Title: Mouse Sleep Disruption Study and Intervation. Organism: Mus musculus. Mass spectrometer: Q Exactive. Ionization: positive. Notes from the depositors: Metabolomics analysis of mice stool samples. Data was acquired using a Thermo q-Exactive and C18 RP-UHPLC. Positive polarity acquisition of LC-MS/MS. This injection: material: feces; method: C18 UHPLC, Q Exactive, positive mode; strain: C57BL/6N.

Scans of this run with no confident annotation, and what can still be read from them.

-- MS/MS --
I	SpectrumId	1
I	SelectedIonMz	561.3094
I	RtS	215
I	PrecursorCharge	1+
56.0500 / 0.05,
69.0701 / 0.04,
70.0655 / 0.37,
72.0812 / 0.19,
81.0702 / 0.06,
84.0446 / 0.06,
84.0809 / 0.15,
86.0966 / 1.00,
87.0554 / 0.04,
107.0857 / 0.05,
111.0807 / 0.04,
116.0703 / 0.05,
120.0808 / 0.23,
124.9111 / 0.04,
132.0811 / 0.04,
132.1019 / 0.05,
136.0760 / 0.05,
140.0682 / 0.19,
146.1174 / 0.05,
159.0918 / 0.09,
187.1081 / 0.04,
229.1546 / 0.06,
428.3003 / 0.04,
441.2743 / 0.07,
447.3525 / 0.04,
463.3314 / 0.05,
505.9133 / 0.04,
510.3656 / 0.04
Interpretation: Low-mass fragments fit 159.0918 C10H11N2+, 107.0857 C8H11+, 86.0966 C5H12N+, 84.0809 C5H10N+, 84.0446 C4H6NO+, 81.0702 C6H9+, 72.0812 C4H10N+, 70.0655 C4H8N+. Often a marker: 86.0966 (leucine or isoleucine immonium), 70.0655 (proline immonium); isomers are possible. Formula: undetermined. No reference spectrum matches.

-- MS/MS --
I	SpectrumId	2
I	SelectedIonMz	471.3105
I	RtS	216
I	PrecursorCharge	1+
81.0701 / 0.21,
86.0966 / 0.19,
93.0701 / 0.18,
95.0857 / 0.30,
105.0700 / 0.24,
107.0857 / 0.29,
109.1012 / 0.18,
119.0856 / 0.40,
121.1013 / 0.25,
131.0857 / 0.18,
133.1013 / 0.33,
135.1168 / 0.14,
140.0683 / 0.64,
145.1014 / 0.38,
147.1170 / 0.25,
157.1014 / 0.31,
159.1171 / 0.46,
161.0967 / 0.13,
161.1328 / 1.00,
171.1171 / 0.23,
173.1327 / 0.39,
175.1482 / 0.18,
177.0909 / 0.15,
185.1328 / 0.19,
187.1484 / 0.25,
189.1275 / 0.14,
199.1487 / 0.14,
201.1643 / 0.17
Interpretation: Low-mass fragments fit 173.1327 C13H17+, 171.1171 C13H15+, 161.1328 C12H17+, 159.1171 C12H15+, 157.1014 C12H13+, 147.1170 C11H15+, 145.1014 C11H13+, 135.1168 C10H15+, 133.1013 C10H13+, 131.0857 C10H11+, 121.1013 C9H13+, 119.0856 C9H11+, 109.1012 C8H13+, 107.0857 C8H11+, 105.0700 C8H9+, 95.0857 C7H11+, 93.0701 C7H9+, 86.0966 C5H12N+, 81.0701 C6H9+. Often a marker: 86.0966 (leucine or isoleucine immonium); isomers are possible. Formula: undetermined. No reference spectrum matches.

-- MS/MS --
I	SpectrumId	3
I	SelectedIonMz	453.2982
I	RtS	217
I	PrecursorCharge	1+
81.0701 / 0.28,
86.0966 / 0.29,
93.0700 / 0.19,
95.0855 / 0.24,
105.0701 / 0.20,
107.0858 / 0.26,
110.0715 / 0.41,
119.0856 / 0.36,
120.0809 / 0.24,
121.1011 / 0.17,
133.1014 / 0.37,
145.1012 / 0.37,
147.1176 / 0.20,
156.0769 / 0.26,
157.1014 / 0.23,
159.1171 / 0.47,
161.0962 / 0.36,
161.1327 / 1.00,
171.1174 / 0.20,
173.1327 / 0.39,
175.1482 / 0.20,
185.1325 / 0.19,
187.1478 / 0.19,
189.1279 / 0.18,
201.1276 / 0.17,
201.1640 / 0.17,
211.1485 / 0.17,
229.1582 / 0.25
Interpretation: Low-mass fragments fit 173.1327 C13H17+, 171.1174 C13H15+, 161.1327 C12H17+, 159.1171 C12H15+, 157.1014 C12H13+, 147.1176 C11H15+, 145.1012 C11H13+, 133.1014 C10H13+, 121.1011 C9H13+, 119.0856 C9H11+, 107.0858 C8H11+, 105.0701 C8H9+, 95.0855 C7H11+, 93.0700 C7H9+, 86.0966 C5H12N+, 81.0701 C6H9+. Often a marker: 86.0966 (leucine or isoleucine immonium); isomers are possible. Formula: undetermined. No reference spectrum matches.

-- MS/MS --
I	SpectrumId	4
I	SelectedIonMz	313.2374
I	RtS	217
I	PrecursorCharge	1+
55.0548 / 0.22 C4H7+,
67.0547 / 0.75 C5H7+,
69.0703 / 0.34 C5H9+,
79.0543 / 0.28 C6H7+,
81.0702 / 0.84 C6H9+,
83.0858 / 0.48 C6H11+,
85.0650 / 0.19 C5H9O+,
91.0543 / 0.22 C7H7+,
93.0701 / 0.68 C7H9+,
95.0857 / 1.00 C7H11+,
97.0650 / 0.20 C6H9O+,
97.1014 / 0.38 C7H13+,
105.0700 / 0.19 C8H9+,
107.0857 / 0.71 C8H11+,
109.1014 / 0.61 C8H13+,
119.0855 / 0.24 C9H11+,
121.1013 / 0.97 C9H13+,
123.1170 / 0.23 C9H15+,
125.0965 / 0.35 C8H13O+,
133.1013 / 0.37 C10H13+,
135.1170 / 0.85 C10H15+,
145.1019 / 0.22 C11H13+,
147.1171 / 0.37 C11H15+,
149.1328 / 0.34 C11H17+,
259.2061 / 0.37 C18H27O+ (loss of 3 H2O),
277.2161 / 0.92 C18H29O2+ (loss of 2 H2O),
278.2206 / 0.19,
295.2275 / 0.32 C18H31O3+ (loss of H2O)
Interpretation: A weak lead: FA 18:1;O3, C18H34O5, [M+H-H2O]+.

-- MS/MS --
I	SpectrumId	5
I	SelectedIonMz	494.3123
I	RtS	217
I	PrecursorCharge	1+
67.0547 / 0.29 C5H7+,
81.0701 / 0.37 C6H9+,
86.0966 / 0.23 C5H12N+,
93.0699 / 0.23 C7H9+,
95.0858 / 0.37 C7H11+,
99.0806 / 0.24 C6H11O+,
107.0856 / 0.29 C8H11+,
109.1015 / 0.24 C8H13+,
121.1012 / 0.21 C9H13+,
134.0603 / 0.27 C8H8NO+,
135.1172 / 0.23 C10H15+,
136.0757 / 0.35 C8H10NO+,
151.1119 / 0.38 C10H15O+,
161.1326 / 0.22 C12H17+,
165.0549 / 0.26 C9H9O3+,
173.1325 / 0.21 C13H17+,
175.1481 / 0.22 C13H19+,
182.0814 / 0.42 C9H12NO3+,
245.1541 / 0.39 C16H21O2+,
258.1856 / 0.26 C17H24NO+,
277.2165 / 0.30 C18H29O2+,
287.1640 / 0.60 C18H23O3+,
304.1897 / 0.41 C18H26NO3+,
312.1955 / 1.00,
313.1789 / 0.28,
330.2067 / 0.66 C20H28NO3+,
376.2125 / 0.69 C21H30NO5+,
377.2129 / 0.20
Interpretation: Likely formula C27H43NO7 ([M+H]+, ion C27H44NO7+).

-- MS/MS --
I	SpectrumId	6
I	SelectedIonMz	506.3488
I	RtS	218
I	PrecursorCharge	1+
70.0654 / 0.17,
72.0811 / 0.35,
81.0702 / 0.23 C6H9+,
86.0966 / 1.00,
95.0855 / 0.27 C7H11+,
109.1012 / 0.16 C8H13+,
119.0856 / 0.23 C9H11+,
120.0808 / 0.44,
133.1013 / 0.26 C10H13+,
145.1016 / 0.25 C11H13+,
146.1178 / 0.16,
147.1168 / 0.19 C11H15+,
157.1015 / 0.13 C12H13+,
159.1172 / 0.29 C12H15+,
161.1328 / 0.36 C12H17+,
171.1167 / 0.14 C13H15+,
173.1327 / 0.31 C13H17+,
175.1481 / 0.23 C13H19+,
180.1022 / 0.25 C10H14NO2+,
185.1652 / 0.38,
187.1483 / 0.25 C14H19+,
191.1432 / 0.14 C13H19O+,
199.1483 / 0.14 C15H19+,
205.1595 / 0.15 C14H21O+,
213.1604 / 0.33,
293.1861 / 0.28,
372.2610 / 0.26,
453.2994 / 0.16 C29H41O4+ (loss of 2 H2O + NH3)
Interpretation: Composition C29H48NO6+; not identified further. This scan alone may not settle the call.

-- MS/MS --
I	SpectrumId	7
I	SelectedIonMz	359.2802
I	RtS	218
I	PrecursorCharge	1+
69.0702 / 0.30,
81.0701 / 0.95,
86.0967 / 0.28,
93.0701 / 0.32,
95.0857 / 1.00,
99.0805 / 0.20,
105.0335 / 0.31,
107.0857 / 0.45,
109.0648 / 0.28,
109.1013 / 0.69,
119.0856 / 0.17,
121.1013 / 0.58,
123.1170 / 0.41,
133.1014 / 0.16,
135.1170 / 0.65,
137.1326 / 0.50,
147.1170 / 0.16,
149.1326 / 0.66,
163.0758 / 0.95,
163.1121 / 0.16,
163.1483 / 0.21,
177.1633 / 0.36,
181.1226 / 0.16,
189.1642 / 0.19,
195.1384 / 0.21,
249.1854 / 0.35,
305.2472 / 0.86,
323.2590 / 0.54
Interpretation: Neutral losses: 2 H2O to 323.2590. Low-mass fragments fit 149.1326 C11H17+, 147.1170 C11H15+, 137.1326 C10H17+, 135.1170 C10H15+, 133.1014 C10H13+, 123.1170 C9H15+, 121.1013 C9H13+, 119.0856 C9H11+, 109.1013 C8H13+, 107.0857 C8H11+, 95.0857 C7H11+, 93.0701 C7H9+, 86.0967 C5H12N+, 81.0701 C6H9+, 69.0702 C5H9+. Often a marker: 86.0967 (leucine or isoleucine immonium); isomers are possible. Formula: undetermined. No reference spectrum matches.

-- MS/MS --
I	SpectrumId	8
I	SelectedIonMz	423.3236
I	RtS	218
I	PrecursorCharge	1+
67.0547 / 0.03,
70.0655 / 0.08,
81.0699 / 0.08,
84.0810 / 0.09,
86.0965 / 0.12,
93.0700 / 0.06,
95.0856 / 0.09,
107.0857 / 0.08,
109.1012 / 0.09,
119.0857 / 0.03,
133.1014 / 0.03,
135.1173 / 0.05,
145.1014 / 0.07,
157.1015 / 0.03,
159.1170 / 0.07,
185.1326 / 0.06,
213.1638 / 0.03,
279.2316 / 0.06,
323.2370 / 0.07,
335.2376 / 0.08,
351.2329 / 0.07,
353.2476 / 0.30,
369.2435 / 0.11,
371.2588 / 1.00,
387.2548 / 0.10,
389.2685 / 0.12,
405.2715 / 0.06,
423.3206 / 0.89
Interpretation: Low-mass fragments fit 159.1170 C12H15+, 145.1014 C11H13+, 135.1173 C10H15+, 109.1012 C8H13+, 107.0857 C8H11+, 95.0856 C7H11+, 93.0700 C7H9+, 86.0965 C5H12N+, 84.0810 C5H10N+, 81.0699 C6H9+, 70.0655 C4H8N+. Formula: undetermined. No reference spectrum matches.

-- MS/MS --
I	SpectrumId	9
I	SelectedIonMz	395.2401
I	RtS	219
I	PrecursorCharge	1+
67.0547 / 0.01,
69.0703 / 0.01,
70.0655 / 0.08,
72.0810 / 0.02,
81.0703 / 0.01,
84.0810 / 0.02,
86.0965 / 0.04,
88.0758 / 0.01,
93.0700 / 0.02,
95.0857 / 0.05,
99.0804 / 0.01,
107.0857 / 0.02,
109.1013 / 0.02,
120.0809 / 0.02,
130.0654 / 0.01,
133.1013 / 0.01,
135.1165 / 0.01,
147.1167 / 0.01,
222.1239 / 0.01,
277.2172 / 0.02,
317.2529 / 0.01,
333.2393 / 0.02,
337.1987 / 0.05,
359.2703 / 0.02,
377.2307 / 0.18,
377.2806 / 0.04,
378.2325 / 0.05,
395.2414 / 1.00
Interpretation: Neutral losses: H2O to 377.2307. Low-mass fragments fit 147.1167 C11H15+, 135.1165 C10H15+, 133.1013 C10H13+, 130.0654 C9H8N+, 109.1013 C8H13+, 107.0857 C8H11+, 95.0857 C7H11+, 93.0700 C7H9+, 88.0758 C4H10NO+, 86.0965 C5H12N+, 84.0810 C5H10N+, 81.0703 C6H9+, 72.0810 C4H10N+, 70.0655 C4H8N+, 69.0703 C5H9+, 67.0547 C5H7+. Often a marker: 86.0965 (leucine or isoleucine immonium), 70.0655 (proline immonium); isomers are possible. Formula: undetermined. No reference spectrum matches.

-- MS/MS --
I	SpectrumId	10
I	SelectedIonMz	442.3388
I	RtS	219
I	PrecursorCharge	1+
57.0341 / 0.07 C3H5O+,
59.0497 / 1.00 C3H7O+,
60.0529 / 0.03,
70.0656 / 0.02,
81.0701 / 0.02,
84.0810 / 0.02,
86.0965 / 0.08,
95.0856 / 0.02,
99.0805 / 0.02,
107.0854 / 0.01,
109.1014 / 0.01,
115.0755 / 0.02,
117.0911 / 0.37 C6H13O2+,
118.0944 / 0.02,
120.0809 / 0.01,
142.0269 / 0.04,
147.1169 / 0.02,
175.1332 / 0.15 C9H19O3+,
233.1747 / 0.04,
251.1848 / 0.01,
425.3100 / 0.03
Interpretation: Likely PPG (7), CC(O)COC(C)COC(C)COC(C)COC(C)COC(C)COC(C)CO (C21H44O8, [M+NH4]+). Class: Organooxygen compounds.
Possible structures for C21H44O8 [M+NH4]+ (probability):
- PPG (7), CC(O)COC(C)COC(C)COC(C)COC(C)COC(C)COC(C)CO 0.85
- CC(O)COCC(C)OCC(C)OCC(C)OCC(C)OCC(C)OCC(C)O 0.03
- none of these 0.12

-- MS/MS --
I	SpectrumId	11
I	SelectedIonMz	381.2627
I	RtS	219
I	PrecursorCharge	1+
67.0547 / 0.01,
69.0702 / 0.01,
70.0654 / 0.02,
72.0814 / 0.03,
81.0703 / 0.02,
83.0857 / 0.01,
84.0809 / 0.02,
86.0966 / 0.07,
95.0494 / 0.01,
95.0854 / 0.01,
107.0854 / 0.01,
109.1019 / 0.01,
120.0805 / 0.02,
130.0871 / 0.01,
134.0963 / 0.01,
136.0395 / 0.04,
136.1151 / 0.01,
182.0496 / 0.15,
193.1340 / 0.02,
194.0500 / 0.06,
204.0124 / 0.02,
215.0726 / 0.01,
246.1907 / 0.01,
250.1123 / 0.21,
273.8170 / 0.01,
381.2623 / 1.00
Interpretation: Low-mass fragments fit 134.0963 C9H12N+, 109.1019 C8H13+, 95.0854 C7H11+, 95.0494 C6H7O+, 86.0966 C5H12N+, 84.0809 C5H10N+, 83.0857 C6H11+, 81.0703 C6H9+, 72.0814 C4H10N+, 70.0654 C4H8N+, 69.0702 C5H9+, 67.0547 C5H7+. Often a marker: 86.0966 (leucine or isoleucine immonium); isomers are possible. Formula: undetermined. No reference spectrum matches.

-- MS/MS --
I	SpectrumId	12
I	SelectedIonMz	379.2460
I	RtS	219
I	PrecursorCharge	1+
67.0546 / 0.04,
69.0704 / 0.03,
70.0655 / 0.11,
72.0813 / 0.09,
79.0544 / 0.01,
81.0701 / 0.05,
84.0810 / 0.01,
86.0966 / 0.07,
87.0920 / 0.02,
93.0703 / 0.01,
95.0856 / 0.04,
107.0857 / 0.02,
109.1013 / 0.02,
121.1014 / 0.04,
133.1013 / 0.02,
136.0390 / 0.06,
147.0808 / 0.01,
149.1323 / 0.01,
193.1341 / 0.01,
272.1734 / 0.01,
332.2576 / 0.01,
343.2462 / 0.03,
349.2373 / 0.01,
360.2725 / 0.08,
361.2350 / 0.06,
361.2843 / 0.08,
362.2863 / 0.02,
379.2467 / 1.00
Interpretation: Neutral losses: H2O to 361.2350, CH2O to 349.2373. Low-mass fragments fit 149.1323 C11H17+, 133.1013 C10H13+, 121.1014 C9H13+, 109.1013 C8H13+, 107.0857 C8H11+, 95.0856 C7H11+, 93.0703 C7H9+, 87.0920 C4H11N2+, 86.0966 C5H12N+, 84.0810 C5H10N+, 81.0701 C6H9+, 79.0544 C6H7+, 72.0813 C4H10N+, 70.0655 C4H8N+, 69.0704 C5H9+, 67.0546 C5H7+. Often a marker: 86.0966 (leucine or isoleucine immonium), 70.0655 (proline immonium); isomers are possible. Formula: undetermined. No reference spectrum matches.

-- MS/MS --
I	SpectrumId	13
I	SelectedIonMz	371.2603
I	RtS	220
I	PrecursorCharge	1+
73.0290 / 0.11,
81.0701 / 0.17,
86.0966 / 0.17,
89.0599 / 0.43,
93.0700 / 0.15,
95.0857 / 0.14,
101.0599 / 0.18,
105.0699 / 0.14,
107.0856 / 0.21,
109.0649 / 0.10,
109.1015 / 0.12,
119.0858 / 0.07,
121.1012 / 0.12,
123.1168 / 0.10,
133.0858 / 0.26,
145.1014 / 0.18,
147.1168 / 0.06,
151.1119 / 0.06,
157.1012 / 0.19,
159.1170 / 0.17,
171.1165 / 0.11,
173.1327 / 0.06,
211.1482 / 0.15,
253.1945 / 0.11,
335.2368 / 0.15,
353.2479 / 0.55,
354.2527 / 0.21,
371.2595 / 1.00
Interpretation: Low-mass fragments fit 173.1327 C13H17+, 171.1165 C13H15+, 159.1170 C12H15+, 157.1012 C12H13+, 147.1168 C11H15+, 145.1014 C11H13+, 123.1168 C9H15+, 121.1012 C9H13+, 119.0858 C9H11+, 109.1015 C8H13+, 107.0856 C8H11+, 105.0699 C8H9+, 101.0599 C5H9O2+, 95.0857 C7H11+, 93.0700 C7H9+, 89.0599 C4H9O2+, 86.0966 C5H12N+, 81.0701 C6H9+, 73.0290 C3H5O2+. Often a marker: 89.0599 (polyethylene glycol unit), 86.0966 (leucine or isoleucine immonium); isomers are possible. Formula: undetermined. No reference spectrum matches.

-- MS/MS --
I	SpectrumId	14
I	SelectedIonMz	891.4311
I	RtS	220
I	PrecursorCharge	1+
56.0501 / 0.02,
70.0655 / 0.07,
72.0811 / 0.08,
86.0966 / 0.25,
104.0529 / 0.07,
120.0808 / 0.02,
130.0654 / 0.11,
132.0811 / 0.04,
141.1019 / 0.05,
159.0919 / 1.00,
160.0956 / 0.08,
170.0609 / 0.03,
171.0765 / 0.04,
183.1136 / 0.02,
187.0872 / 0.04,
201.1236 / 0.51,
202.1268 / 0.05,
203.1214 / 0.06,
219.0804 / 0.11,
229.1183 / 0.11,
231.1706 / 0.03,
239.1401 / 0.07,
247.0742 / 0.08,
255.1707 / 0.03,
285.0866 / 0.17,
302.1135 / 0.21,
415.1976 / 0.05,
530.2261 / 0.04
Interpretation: Low-mass fragments fit 159.0919 C10H11N2+, 130.0654 C9H8N+, 86.0966 C5H12N+, 72.0811 C4H10N+, 70.0655 C4H8N+. Often a marker: 159.0919 (tryptophan immonium), 86.0966 (leucine or isoleucine immonium); isomers are possible. Formula: undetermined. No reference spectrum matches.

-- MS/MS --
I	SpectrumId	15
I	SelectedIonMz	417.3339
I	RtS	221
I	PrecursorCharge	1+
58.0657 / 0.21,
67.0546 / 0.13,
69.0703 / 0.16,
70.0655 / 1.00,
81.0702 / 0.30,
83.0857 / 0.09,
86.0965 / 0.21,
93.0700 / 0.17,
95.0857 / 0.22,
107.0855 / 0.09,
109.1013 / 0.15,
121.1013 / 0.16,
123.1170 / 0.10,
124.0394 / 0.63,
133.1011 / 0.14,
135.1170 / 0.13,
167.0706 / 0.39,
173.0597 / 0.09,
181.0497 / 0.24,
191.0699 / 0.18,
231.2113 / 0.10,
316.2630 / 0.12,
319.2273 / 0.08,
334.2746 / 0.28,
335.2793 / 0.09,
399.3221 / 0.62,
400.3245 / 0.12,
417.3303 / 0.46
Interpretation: Neutral losses: H2O to 399.3221. Low-mass fragments fit 135.1170 C10H15+, 133.1011 C10H13+, 123.1170 C9H15+, 121.1013 C9H13+, 109.1013 C8H13+, 107.0855 C8H11+, 95.0857 C7H11+, 93.0700 C7H9+, 86.0965 C5H12N+, 83.0857 C6H11+, 81.0702 C6H9+, 70.0655 C4H8N+, 69.0703 C5H9+, 67.0546 C5H7+, 58.0657 C3H8N+. Often a marker: 86.0965 (leucine or isoleucine immonium), 70.0655 (proline immonium); isomers are possible. Formula: undetermined. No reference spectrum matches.

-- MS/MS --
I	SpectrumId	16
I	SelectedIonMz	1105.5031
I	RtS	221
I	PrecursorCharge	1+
69.8810 / 0.03,
70.0655 / 0.55 C4H8N+,
72.0811 / 0.07 C4H10N+,
86.0966 / 0.15 C5H12N+,
119.0492 / 0.03,
123.0324 / 0.03,
125.0708 / 0.05 C6H9N2O+,
130.0654 / 0.04,
132.0809 / 0.04 C9H10N+,
136.0758 / 0.51 C8H10NO+,
144.0811 / 0.06 C10H10N+,
159.0919 / 0.52 C10H11N2+,
169.0762 / 1.00 C11H9N2+,
170.0605 / 0.12 C11H8NO+,
170.0794 / 0.07,
181.0979 / 0.05 C9H13N2O2+,
181.1732 / 0.04,
197.0704 / 0.06 C12H9N2O+,
241.1324 / 0.04,
245.0885 / 0.03,
260.1398 / 0.04,
268.1438 / 0.06 C16H18N3O+,
294.2926 / 0.04,
301.1551 / 0.16 C17H21N2O3+,
314.1495 / 0.07 C17H20N3O3+,
342.1447 / 0.07,
451.1977 / 0.07,
784.2448 / 0.04
Interpretation: Tentative composition C55H69N12O13+. This scan alone may not settle the call.

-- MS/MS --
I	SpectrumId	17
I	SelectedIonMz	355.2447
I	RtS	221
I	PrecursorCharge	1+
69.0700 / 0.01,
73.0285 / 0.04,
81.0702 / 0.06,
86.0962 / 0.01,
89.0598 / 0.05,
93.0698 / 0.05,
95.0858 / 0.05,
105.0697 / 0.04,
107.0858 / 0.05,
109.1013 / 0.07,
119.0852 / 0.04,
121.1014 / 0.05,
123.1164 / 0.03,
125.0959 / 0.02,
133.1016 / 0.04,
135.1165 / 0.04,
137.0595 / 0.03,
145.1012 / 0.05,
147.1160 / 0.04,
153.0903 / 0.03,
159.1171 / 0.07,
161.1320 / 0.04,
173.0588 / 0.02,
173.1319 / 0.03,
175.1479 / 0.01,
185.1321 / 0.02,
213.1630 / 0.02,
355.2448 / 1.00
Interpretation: Low-mass fragments fit 173.1319 C13H17+, 161.1320 C12H17+, 159.1171 C12H15+, 147.1160 C11H15+, 145.1012 C11H13+, 135.1165 C10H15+, 133.1016 C10H13+, 123.1164 C9H15+, 121.1014 C9H13+, 119.0852 C9H11+, 109.1013 C8H13+, 107.0858 C8H11+, 105.0697 C8H9+, 95.0858 C7H11+, 93.0698 C7H9+, 89.0598 C4H9O2+, 86.0962 C5H12N+, 81.0702 C6H9+, 73.0285 C3H5O2+, 69.0700 C5H9+. Often a marker: 89.0598 (polyethylene glycol unit), 86.0962 (leucine or isoleucine immonium); isomers are possible. Formula: undetermined. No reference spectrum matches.

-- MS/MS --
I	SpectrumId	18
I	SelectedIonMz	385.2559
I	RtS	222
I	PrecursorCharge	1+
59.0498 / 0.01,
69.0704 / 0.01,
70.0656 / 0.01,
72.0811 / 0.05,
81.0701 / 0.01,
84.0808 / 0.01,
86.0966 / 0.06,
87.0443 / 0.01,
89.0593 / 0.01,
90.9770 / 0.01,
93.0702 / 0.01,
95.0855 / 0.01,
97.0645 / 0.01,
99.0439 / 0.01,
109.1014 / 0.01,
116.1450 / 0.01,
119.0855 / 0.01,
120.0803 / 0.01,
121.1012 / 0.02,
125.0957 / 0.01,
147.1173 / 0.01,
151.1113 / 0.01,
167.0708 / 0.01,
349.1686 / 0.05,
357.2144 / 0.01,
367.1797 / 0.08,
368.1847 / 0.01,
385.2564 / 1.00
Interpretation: Low-mass fragments fit 147.1173 C11H15+, 121.1012 C9H13+, 119.0855 C9H11+, 109.1014 C8H13+, 95.0855 C7H11+, 93.0702 C7H9+, 89.0593 C4H9O2+, 87.0443 C4H7O2+, 86.0966 C5H12N+, 84.0808 C5H10N+, 81.0701 C6H9+, 72.0811 C4H10N+, 70.0656 C4H8N+, 69.0704 C5H9+, 59.0498 C3H7O+. Often a marker: 86.0966 (leucine or isoleucine immonium), 84.0808 (lysine or pipecolate immonium); isomers are possible. Formula: undetermined. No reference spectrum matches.

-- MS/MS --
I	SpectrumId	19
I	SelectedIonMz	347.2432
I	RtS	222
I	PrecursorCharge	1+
67.0546 / 0.11 C5H7+,
69.0703 / 0.06 C5H9+,
81.0701 / 0.19 C6H9+,
93.0700 / 0.10 C7H9+,
95.0856 / 0.16 C7H11+,
107.0857 / 0.09 C8H11+,
109.1013 / 0.14 C8H13+,
119.0856 / 0.07 C9H11+,
121.1013 / 0.16 C9H13+,
131.0856 / 0.06 C10H11+,
133.1013 / 0.13 C10H13+,
135.1169 / 0.08 C10H15+,
145.1013 / 0.08 C11H13+,
147.1169 / 0.10 C11H15+,
149.0963 / 0.07 C10H13O+,
153.0911 / 0.12 C9H13O2+,
159.1170 / 0.08 C12H15+,
167.1069 / 0.10 C10H15O2+,
173.1175 / 0.06 C9H17O3+,
239.1794 / 0.06,
247.2059 / 0.06 C17H27O+,
257.1901 / 0.12 C18H25O+ (loss of H10O5),
265.2161 / 0.08 C17H29O2+ (loss of CH6O4),
275.2004 / 0.69 C18H27O2+ (loss of H8O4),
276.2038 / 0.14,
293.2109 / 1.00 C18H29O3+ (loss of 3 H2O),
294.2142 / 0.22,
311.2213 / 0.11 C18H31O4+ (loss of 2 H2O)
Interpretation: Likely formula C18H34O6 ([M+H]+, ion C18H35O6+). Class: Fatty Acyls.
Possible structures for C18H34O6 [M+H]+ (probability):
- Phloionic acid, O=C(O)CCCCCCCC(O)C(O)CCCCCCCC(=O)O 0.30
- none of these 0.70
